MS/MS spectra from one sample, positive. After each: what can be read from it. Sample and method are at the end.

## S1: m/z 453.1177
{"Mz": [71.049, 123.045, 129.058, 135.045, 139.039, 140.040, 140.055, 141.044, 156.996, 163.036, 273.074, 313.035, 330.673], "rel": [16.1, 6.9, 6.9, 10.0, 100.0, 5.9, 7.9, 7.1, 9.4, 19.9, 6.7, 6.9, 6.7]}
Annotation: Tentative composition C24H21O9+. This scan alone may not settle the call. Confidence 0.85. Retention 8.7 min.
Ranked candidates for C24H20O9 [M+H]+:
Epigallocatechin 3-O-p-coumarate, O=C(C=Cc1ccc(O)cc1)OC1Cc2c(O)cc(O)cc2OC1c1cc(O)c(O)c(O)c1, p=0.07
CC(=O)Oc1ccccc1C(=O)OC1Cc2c(O)cc(O)cc2OC1c1ccc(O)c(O)c1, p=0.05
none of these, p=0.88

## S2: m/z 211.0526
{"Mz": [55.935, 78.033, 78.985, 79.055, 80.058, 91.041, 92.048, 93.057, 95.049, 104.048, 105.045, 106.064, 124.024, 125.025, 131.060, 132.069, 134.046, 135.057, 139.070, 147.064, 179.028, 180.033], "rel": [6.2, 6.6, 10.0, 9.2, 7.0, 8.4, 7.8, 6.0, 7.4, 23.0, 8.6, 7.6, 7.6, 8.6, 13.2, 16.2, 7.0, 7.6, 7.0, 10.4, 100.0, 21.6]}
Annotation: Mass differences fit CH4O to 179.028. Fragment formulas: 179.028 C8H7N2OS+, 131.060 C8H7N2+, 105.045 C6H5N2+, 78.985 CH3O2S+. Ion C9H11N2O2S+, likely [M+H]+ of C9H10N2O2S; structure open. Confidence 0.81. Retention 8.7 min.

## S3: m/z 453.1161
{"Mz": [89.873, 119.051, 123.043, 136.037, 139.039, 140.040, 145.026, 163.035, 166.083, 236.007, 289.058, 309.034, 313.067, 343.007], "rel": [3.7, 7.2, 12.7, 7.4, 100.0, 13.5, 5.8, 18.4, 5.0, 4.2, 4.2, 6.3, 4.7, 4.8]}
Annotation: Tentative composition C24H21O9+. This scan alone may not settle the call. Confidence 0.78. Retention 8.7 min.
Ranked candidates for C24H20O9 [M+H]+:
CC(=O)Oc1ccccc1C(=O)OC1Cc2c(O)cc(O)cc2OC1c1ccc(O)c(O)c1, p=0.17
Epigallocatechin 3-O-p-coumarate, O=C(C=Cc1ccc(O)cc1)OC1Cc2c(O)cc(O)cc2OC1c1cc(O)c(O)c(O)c1, p=0.10
O=C(C=Cc1ccccc1O)OC1Cc2c(O)cc(O)cc2OC1c1cc(O)c(O)c(O)c1, p=0.03
Cc1c(O)cc(C=CC(=O)O)c2cc(C3Oc4cc(O)cc(O)c4CC3O)cc(=O)c(O)c12, p=0.03
none of these, p=0.67

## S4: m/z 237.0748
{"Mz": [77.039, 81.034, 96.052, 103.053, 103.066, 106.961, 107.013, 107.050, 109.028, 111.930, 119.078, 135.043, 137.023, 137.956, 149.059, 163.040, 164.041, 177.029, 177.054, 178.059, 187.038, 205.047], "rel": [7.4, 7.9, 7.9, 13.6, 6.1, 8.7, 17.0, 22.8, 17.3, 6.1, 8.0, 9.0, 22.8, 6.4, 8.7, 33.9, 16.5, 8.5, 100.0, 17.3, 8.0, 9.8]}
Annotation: Mass differences fit C2H4O2 to 177.054. Tentative composition C12H13O5+. This scan alone may not settle the call. Confidence 0.84. Retention 8.7 min.

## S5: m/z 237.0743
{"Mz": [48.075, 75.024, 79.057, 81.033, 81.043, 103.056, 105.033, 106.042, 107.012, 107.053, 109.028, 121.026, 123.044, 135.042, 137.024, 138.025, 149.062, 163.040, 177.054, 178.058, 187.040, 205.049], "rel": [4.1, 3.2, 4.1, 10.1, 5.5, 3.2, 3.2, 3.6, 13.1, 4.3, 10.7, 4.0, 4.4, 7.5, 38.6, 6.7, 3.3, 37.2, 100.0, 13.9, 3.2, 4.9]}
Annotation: Mass differences fit C2H4O2 to 177.054. Tentative composition C12H13O5+. This scan alone may not settle the call. Confidence 0.84. Retention 8.8 min.

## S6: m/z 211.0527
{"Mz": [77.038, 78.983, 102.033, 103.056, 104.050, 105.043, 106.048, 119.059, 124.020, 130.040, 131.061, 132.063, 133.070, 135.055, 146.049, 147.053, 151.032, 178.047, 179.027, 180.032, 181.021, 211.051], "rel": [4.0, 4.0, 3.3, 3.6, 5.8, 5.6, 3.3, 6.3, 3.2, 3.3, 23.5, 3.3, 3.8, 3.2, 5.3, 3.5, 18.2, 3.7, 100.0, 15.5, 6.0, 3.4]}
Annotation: Mass differences fit CH4O to 179.027, C2H4O2 to 151.032. Ion C9H11N2O2S+, likely [M+H]+ of C9H10N2O2S; structure open. This scan alone may not settle the call. Confidence 0.79. Retention 8.8 min.

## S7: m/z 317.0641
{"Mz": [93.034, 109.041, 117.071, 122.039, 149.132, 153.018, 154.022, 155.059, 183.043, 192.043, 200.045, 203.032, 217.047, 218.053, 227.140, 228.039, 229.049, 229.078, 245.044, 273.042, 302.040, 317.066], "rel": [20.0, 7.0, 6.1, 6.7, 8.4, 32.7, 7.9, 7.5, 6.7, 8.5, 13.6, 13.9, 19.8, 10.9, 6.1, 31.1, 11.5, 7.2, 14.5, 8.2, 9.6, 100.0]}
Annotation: Main product ions: 245.044 C13H9O5+, 153.018 C7H5O4+, 93.034 C6H5O+. Composition C16H13O7+; not identified further. Retention 8.8 min.

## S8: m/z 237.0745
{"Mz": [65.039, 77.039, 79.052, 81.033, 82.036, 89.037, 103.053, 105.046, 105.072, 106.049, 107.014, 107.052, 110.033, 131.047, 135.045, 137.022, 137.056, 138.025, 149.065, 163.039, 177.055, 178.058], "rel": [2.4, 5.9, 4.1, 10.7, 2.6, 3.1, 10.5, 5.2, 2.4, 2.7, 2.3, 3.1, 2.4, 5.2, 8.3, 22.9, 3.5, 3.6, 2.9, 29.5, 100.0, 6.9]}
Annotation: Mass differences fit C2H4O2 to 177.055. Tentative composition C12H13O5+. This scan alone may not settle the call. Confidence 0.84. Retention 8.8 min.

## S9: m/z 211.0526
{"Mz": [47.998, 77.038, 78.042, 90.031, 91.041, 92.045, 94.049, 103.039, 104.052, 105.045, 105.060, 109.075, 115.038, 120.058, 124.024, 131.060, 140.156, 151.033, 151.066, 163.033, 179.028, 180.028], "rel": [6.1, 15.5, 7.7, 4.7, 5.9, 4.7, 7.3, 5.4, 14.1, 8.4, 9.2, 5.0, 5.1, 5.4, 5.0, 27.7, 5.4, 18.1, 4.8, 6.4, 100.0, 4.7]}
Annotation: Mass differences fit CH4O to 179.028, C2H4O2 to 151.033. Ion C9H11N2O2S+, likely [M+H]+ of C9H10N2O2S; structure open. This scan alone may not settle the call. Confidence 0.85. Retention 8.8 min.

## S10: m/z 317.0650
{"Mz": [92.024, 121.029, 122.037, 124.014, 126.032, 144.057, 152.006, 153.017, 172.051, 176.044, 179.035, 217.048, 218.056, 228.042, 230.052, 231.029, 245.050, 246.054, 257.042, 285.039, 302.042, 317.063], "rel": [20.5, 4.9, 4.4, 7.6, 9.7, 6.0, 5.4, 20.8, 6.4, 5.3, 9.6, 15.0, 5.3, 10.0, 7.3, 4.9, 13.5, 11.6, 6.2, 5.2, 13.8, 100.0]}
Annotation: Low-mass fragments fit 92.024 C4H2N3+. No formula scored well. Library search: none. Retention 8.8 min.

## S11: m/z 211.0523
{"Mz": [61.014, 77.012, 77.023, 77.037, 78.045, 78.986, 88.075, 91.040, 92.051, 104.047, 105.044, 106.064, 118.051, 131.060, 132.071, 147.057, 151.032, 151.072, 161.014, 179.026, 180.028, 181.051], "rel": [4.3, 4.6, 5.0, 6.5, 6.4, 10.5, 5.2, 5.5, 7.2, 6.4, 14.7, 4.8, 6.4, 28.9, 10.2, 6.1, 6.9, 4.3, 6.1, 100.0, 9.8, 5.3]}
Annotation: Mass differences fit CH4O to 179.026. Tentative composition C9H11N2O2S+. This scan alone may not settle the call. Retention 8.8 min.

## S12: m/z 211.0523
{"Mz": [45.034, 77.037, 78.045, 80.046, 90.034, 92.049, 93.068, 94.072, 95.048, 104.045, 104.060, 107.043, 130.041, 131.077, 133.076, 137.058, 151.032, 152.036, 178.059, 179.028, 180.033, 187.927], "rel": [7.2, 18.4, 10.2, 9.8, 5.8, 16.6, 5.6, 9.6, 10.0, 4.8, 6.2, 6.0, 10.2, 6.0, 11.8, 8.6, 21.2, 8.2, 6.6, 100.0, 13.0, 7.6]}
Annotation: Mass differences fit CH4O to 179.028, C2H4O2 to 151.032. Fragment formulas: 179.028 C8H7N2OS+, 151.032 C7H7N2S+, 92.049 C6H6N+. Ion C9H11N2O2S+, likely [M+H]+ of C9H10N2O2S; structure open. Confidence 0.82. Retention 8.9 min.

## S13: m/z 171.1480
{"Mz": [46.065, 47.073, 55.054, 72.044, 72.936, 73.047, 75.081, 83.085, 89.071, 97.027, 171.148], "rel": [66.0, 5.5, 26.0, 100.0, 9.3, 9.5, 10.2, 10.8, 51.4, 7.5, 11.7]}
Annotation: Assigned ions: 72.044 C3H6NO+, 46.065 C2H8N+. [M+H]+ of C9H18N2O, probably 3-Cyclohexyl-1,1-dimethylurea, CN(C)C(=O)NC1CCCCC1. Likely class: Organic carbonic acids and derivatives. Confidence 0.81. Retention 8.9 min.
Ranked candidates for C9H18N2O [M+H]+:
3-Cyclohexyl-1,1-dimethylurea, CN(C)C(=O)NC1CCCCC1, p=0.81
none of these, p=0.19

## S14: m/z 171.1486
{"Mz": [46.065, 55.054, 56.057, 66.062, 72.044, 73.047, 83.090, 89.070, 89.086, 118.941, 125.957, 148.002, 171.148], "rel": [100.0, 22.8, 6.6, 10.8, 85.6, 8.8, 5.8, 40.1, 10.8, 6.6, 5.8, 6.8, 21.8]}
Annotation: Fragments: 72.044 C3H6NO+, 46.065 C2H8N+. [M+H]+ of C9H18N2O, probably 3-Cyclohexyl-1,1-dimethylurea, CN(C)C(=O)NC1CCCCC1. Likely class: Organic carbonic acids and derivatives. Confidence 0.80. Retention 8.9 min.
Ranked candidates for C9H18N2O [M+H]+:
3-Cyclohexyl-1,1-dimethylurea, CN(C)C(=O)NC1CCCCC1, p=0.80
none of these, p=0.20

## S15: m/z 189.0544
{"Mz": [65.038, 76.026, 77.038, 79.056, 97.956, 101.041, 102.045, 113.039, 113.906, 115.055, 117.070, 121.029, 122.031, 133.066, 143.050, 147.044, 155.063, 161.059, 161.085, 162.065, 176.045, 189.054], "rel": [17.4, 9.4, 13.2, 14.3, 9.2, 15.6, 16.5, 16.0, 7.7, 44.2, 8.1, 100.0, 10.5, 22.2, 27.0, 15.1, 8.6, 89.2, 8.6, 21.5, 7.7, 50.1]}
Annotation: Mass differences fit C2H2O to 147.044, CH2O2 to 143.050, C2H2O3 to 115.055. Tentatively Plumbagin, CC1=CC(=O)c2c(O)cccc2C1=O (C11H8O3, [M+H]+). This scan alone may not settle the call. Confidence 0.55. Retention 9.0 min.
Ranked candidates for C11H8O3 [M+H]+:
Plumbagin, CC1=CC(=O)c2c(O)cccc2C1=O, p=0.55
Isoplumbagin, CC1=CC(=O)c2cccc(O)c2C1=O, p=0.06
none of these, p=0.39

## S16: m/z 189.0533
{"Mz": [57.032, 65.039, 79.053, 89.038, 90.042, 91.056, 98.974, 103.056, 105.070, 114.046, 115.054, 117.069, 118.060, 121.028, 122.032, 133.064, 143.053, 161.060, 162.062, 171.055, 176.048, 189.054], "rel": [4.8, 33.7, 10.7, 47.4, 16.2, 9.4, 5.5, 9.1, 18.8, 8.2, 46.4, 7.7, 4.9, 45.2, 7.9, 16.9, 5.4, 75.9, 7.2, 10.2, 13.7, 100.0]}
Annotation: Mass differences fit CO to 161.060, C2H2O3 to 115.054. Peaks explained: 161.060 C10H9O2+, 121.028 C7H5O2+, 115.054 C9H7+, 105.070 C8H9+, 89.038 C7H5+, 65.039 C5H5+. [M+H]+ of C11H8O3; probably Plumbagin, CC1=CC(=O)c2c(O)cccc2C1=O or a near isomer. Likely class: Naphthalenes. Confidence 0.74. Retention 9.0 min.
Ranked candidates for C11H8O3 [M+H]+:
Plumbagin, CC1=CC(=O)c2c(O)cccc2C1=O, p=0.29
Isoplumbagin, CC1=CC(=O)c2cccc(O)c2C1=O, p=0.07
none of these, p=0.64

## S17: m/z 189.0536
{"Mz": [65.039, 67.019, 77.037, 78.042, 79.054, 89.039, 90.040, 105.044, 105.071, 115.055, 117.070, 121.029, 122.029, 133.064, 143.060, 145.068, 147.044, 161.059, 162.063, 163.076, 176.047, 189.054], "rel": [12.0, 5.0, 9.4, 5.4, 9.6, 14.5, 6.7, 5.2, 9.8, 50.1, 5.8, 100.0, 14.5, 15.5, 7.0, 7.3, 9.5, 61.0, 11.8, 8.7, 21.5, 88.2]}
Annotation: Mass differences fit CO to 161.059, C2H2O3 to 115.055. Main product ions: 161.059 C10H9O2+, 133.064 C9H9O+, 121.029 C7H5O2+, 115.055 C9H7+, 89.039 C7H5+, 65.039 C5H5+. [M+H]+ of C11H8O3; a weak lead is Plumbagin, CC1=CC(=O)c2c(O)cccc2C1=O or something close to it. Confidence 0.53. Retention 9.0 min.
Ranked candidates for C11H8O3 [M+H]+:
Plumbagin, CC1=CC(=O)c2c(O)cccc2C1=O, p=0.32
Isoplumbagin, CC1=CC(=O)c2cccc(O)c2C1=O, p=0.07
none of these, p=0.61

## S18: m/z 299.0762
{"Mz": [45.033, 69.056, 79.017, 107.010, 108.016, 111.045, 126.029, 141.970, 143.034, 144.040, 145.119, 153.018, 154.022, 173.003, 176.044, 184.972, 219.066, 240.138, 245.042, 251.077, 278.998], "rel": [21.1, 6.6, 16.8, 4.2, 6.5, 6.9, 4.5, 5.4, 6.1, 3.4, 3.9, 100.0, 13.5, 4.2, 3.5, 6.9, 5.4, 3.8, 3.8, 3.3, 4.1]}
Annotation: Tentative composition C13H15O8+. This scan alone may not settle the call. Confidence 0.77. Retention 9.1 min.

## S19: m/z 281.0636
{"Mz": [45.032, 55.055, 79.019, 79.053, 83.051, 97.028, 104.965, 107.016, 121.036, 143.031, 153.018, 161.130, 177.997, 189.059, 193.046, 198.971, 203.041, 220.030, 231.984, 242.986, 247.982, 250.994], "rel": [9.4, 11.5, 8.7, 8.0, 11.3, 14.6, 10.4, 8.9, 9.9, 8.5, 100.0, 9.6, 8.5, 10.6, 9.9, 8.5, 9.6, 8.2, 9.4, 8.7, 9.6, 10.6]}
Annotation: Fragment formulas: 153.018 C7H5O4+, 97.028 C5H5O2+, 79.053 C6H7+, 79.019 C5H3O+. Tentative composition C13H13O7+. Likely class: Benzene and substituted derivatives. Confidence 0.82. Retention 9.2 min.

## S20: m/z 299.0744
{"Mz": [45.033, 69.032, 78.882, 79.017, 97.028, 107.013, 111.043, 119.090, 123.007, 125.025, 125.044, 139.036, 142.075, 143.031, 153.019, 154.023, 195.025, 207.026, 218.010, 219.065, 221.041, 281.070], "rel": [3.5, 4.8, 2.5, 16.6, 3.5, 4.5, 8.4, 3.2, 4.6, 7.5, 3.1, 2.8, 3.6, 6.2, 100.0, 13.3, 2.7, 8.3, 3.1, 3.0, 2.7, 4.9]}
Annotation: Mass differences fit C6H10O4 to 153.019. Tentative composition C13H15O8+. This scan alone may not settle the call. Confidence 0.82. Retention 9.2 min.

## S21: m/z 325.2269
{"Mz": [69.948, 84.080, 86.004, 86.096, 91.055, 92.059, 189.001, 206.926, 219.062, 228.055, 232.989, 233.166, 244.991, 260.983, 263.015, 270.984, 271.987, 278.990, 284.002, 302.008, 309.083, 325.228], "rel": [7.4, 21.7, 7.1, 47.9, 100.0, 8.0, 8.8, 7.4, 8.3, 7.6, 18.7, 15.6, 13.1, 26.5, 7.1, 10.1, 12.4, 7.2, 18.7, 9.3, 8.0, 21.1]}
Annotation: Assigned ions: 91.055 C7H7+, 86.096 C5H12N+. Tentative composition C21H29N2O+. Confidence 0.89. Retention 9.2 min.

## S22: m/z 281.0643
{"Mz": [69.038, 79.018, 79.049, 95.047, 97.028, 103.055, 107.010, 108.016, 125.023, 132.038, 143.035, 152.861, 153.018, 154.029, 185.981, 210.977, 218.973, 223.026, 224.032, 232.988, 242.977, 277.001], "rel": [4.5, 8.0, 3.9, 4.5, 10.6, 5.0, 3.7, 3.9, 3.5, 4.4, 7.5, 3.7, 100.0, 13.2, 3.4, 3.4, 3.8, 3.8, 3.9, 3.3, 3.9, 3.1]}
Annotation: Composition C13H13O7+; not identified further. This scan alone may not settle the call. Confidence 0.95. Retention 9.2 min.

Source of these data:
Instrument: Bruker Daltonics maXis series
Preparation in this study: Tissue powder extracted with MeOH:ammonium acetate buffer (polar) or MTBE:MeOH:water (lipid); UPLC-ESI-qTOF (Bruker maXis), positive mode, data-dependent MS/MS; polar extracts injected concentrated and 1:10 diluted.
Run details: method: concentrated injection, positive mode; run type: pooled QC
Data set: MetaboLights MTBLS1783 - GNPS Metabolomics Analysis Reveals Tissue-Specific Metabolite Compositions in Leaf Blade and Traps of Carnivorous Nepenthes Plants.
